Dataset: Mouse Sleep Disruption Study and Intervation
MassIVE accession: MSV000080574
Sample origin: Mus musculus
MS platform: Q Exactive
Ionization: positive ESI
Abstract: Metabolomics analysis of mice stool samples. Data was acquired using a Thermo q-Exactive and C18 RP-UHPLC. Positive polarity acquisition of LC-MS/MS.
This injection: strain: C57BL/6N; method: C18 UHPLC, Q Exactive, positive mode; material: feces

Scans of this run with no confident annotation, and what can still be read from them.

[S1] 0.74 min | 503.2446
70.0654 31 "C4H8N+"
72.0810 42 "C4H10N+"
84.0445 10 "C4H6NO+"
84.0810 12 "C5H10N+"
86.0966 100 "C5H12N+"
129.1020 28 "C6H13N2O+"
143.1175 15 "C7H15N2O+"
159.0760 9 "C6H11N2O3+"
171.1128 9 "C8H15N2O2+"
186.0867 11 "C7H12N3O3+"
187.0712 16 "C7H11N2O4+"
187.1074 11 "C8H15N2O3+"
201.1233 16 "C9H17N2O3+"
293.7104 9
Likely formula C20H34N6O9 ([M+H]+, ion C20H35N6O9+). A better scan would help confirm this. Confidence 0.82.

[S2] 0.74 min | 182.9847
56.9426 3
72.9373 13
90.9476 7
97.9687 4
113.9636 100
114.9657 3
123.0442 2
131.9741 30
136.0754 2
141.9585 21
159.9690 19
Reads as inorganic or metal-containing ion. Confidence 0.80.

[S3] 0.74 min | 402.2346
70.0654 53 "C4H8N+"
72.0810 100 "C4H10N+"
74.0602 13 "C3H8NO+"
84.0808 12 "C5H10N+"
86.0964 98 "C5H12N+"
101.0708 11 "C4H9N2O+"
116.0704 13 "C5H10NO2+"
129.1020 18 "C6H13N2O+"
148.0603 12 "C5H10NO4+"
185.1647 17 "C10H21N2O+"
186.1234 27 "C8H16N3O2+"
200.1029 19 "C8H14N3O3+"
214.1187 14 "C9H16N3O3+"
215.1398 29 "C10H19N2O3+"
Best ion formula, uncertain: C17H32N5O6+. Another ion of the same compound would help confirm this. Confidence 0.68.

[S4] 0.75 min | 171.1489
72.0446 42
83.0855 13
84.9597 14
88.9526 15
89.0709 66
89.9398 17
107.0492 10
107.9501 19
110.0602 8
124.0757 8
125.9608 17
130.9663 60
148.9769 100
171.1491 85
Best ion formula, uncertain: C9H19N2O+. Much of the strong signal is not assigned to this ion.

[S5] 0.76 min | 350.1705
70.0654 100 "C4H8N+"
72.0811 18 "C4H10N+"
84.0444 15 "C4H6NO+"
84.0808 12 "C5H10N+"
86.0963 52 "C5H12N+"
102.0549 12 "C4H8NO2+"
110.0712 21 "C5H8N3+"
129.1021 14 "C6H13N2O+"
132.1017 13 "C6H14NO2+"
141.1022 26 "C7H13N2O+"
169.0974 14 "C8H13N2O2+"
267.1338 14 "C13H19N2O4+ loss of C2H6NNaO"
279.1330 21
297.1431 18
Best ion formula, uncertain: C15H25N3NaO5+. Another ion of the same compound would help confirm this. Confidence 0.81.

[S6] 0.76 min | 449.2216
60.0448 8 "C2H6NO+"
70.0653 63 "C4H8N+"
72.0810 30 "C4H10N+"
74.0602 27 "C3H8NO+"
84.0440 9 "C4H6NO+"
84.0808 11 "C5H10N+"
86.0964 100 "C5H12N+"
101.0708 9 "C4H9N2O+"
129.1020 12 "C6H13N2O+"
173.1284 25 "C8H17N2O2+"
189.0867 9 "C7H13N2O4+"
201.1232 26 "C9H17N2O3+"
231.0970 9 "C9H15N2O5+"
247.1103 31
Likely formula C18H32N4O9 ([M+H]+, ion C18H33N4O9+). A better scan would help confirm this. Confidence 0.81.

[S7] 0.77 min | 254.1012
60.0448 11 "C2H6NO+"
69.0701 7 "C5H9+"
72.0810 4 "C4H10N+"
84.0808 6 "C5H10N+"
86.0966 5 "C5H12N+"
112.0392 7 "C5H6NO2+"
120.0807 17 "C8H10N+"
140.0341 100 "C6H6NO3+"
141.0375 8
148.1119 8 "C10H14N+"
166.0861 15 "C9H12NO2+ loss of C3H4O3"
207.1123 4
213.9223 5
254.1013 24 "C12H16NO5+ precursor"
Likely formula C12H15NO5 ([M+H]+, ion C12H16NO5+). Confidence 0.88.

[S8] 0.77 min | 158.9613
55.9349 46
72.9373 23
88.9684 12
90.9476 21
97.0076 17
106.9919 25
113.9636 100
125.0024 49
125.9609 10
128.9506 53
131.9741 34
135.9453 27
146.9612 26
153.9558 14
Reads as inorganic or metal-containing ion. Confidence 0.80.

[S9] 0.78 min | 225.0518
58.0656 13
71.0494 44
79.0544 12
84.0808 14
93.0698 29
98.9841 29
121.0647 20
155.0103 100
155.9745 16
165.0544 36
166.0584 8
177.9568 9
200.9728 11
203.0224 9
Small ions: 79.0544 C6H7+, 71.0494 C4H7O+. Formula: undetermined. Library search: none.

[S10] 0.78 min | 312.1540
70.0654 100 "C4H8N+"
72.0810 25 "C4H10N+"
84.0444 22 "C4H6NO+"
84.0809 33 "C5H10N+"
86.0965 43 "C5H12N+"
110.0708 21 "C5H8N3+"
116.0707 21 "C5H10NO2+"
129.1019 24 "C6H13N2O+"
136.0756 17 "C8H10NO+"
156.0767 26 "C6H10N3O2+"
169.1336 71 "C9H17N2O+"
197.1286 38 "C10H17N2O2+"
199.0686 46 "C6H12N2NaO4+"
312.1514 71 "C12H23N3NaO5+ precursor"
Best ion formula, uncertain: C12H23N3NaO5+. Another ion of the same compound would help confirm this. Confidence 0.62.

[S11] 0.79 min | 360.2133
70.0653 5 "C4H8N+"
72.0810 60 "C4H10N+"
84.0808 4 "C5H10N+"
86.0964 100 "C5H12N+"
87.0997 4
129.1021 5 "C6H13N2O+"
133.0606 5 "C4H9N2O3+"
148.0602 17 "C5H10NO4+"
185.1647 65 "C10H21N2O+"
186.1682 8
199.1806 7 "C11H23N2O+"
213.1595 28 "C11H21N2O2+"
214.1631 5
261.1440 10 "C11H21N2O5+ loss of C5H9NO"
Tentatively Leu-Val-Glu, CC(C)CC(N)C(=O)NC(C(=O)NC(CCC(=O)O)C(=O)O)C(C)C or a related isomer (C16H29N3O6, [M+H]+). Confidence 0.51.
Ranked candidates for C16H29N3O6 [M+H]+: Leu-Val-Glu, CC(C)CC(N)C(=O)NC(C(=O)NC(CCC(=O)O)C(=O)O)C(C)C, p=0.08; Val-Leu-Glu, CC(C)CC(NC(=O)C(N)C(C)C)C(=O)NC(CCC(=O)O)C(=O)O, p=0.06; not listed, p=0.86

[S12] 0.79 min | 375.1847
70.0654 17 "C4H8N+"
72.0810 38 "C4H10N+"
84.0445 34 "C4H6NO+"
86.0965 100 "C5H12N+"
88.0393 15 "C3H6NO2+"
102.0552 14 "C4H8NO2+"
132.1017 38 "C6H14NO2+"
133.0606 29 "C4H9N2O3+"
139.0841 14
181.0610 19 "C8H9N2O3+"
216.0977 14 "C8H14N3O4+"
226.0825 29 "C9H12N3O4+"
244.0923 35 "C9H14N3O5+"
294.1436 15 "C14H20N3O4+ loss of CH7NO3"
Tentatively Asn-Glu-Ile, CCC(C)C(NC(=O)C(CCC(=O)O)NC(=O)C(N)CC(N)=O)C(=O)O or a related isomer (C15H26N4O7, [M+H]+). Confidence 0.52.
Ranked candidates for C15H26N4O7 [M+H]+: Asn-Glu-Ile, CCC(C)C(NC(=O)C(CCC(=O)O)NC(=O)C(N)CC(N)=O)C(=O)O, p=0.34; Asn-Glu-Leu, CC(C)CC(NC(=O)C(CCC(=O)O)NC(=O)C(N)CC(N)=O)C(=O)O, p=0.03; not listed, p=0.63

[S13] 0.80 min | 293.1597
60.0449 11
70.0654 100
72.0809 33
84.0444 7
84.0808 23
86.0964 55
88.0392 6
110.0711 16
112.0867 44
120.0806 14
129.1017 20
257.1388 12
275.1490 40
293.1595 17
Neutral losses: H2O to 275.1490, 2 H2O to 257.1388. Candidate ion formulas, none certain: C14H21N4O3+ (score 0.82, explains 92%). Top candidate: [M+H]+ of C14H20N4O3. Under C14H21N4O3+: peaks explained: 275.1490 C14H19N4O2+, 257.1388 C14H17N4O+, 129.1017 C6H13N2O+, 120.0806 C8H10N+, 112.0867 C5H10N3+, 110.0711 C5H8N3+, 88.0392 C3H6NO2+, 86.0964 C5H12N+, 84.0808 C5H10N+, 84.0444 C4H6NO+, 72.0809 C4H10N+, 70.0654 C4H8N+, 60.0449 C2H6NO+. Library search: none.

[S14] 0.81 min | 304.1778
72.0810 37 "C4H10N+"
86.0964 50 "C5H12N+"
87.0998 14
132.1015 14 "C6H14NO2+"
159.1127 100 "C7H15N2O2+"
185.1650 11
186.1682 19
187.1074 28
189.1232 11
217.1335 26 "C13H17N2O+ loss of C2H5N3O"
245.1280 89 "C14H17N2O2+ loss of CH5N3"
246.1314 17
287.1493 13 "C15H19N4O2+ loss of NH3"
304.1757 92 "C15H22N5O2+ precursor"
Best ion formula, uncertain: C15H22N5O2+. Confidence 0.68.
Ranked candidates for C15H21N5O2 [M+H]+: N=C(N)NCCCC1NC(=O)C(Cc2ccccc2)NC1=O, p=0.35; not listed, p=0.65

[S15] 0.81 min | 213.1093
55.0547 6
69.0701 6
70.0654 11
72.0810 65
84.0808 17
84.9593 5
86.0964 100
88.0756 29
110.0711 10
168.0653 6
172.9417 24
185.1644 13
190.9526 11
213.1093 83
Small ions: 88.0756 C4H10NO+, 84.0808 C5H10N+, 72.0810 C4H10N+, 69.0701 C5H9+, 55.0547 C4H7+. Possible markers: 84.0808 (lysine or pipecolate immonium). Formula: undetermined. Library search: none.
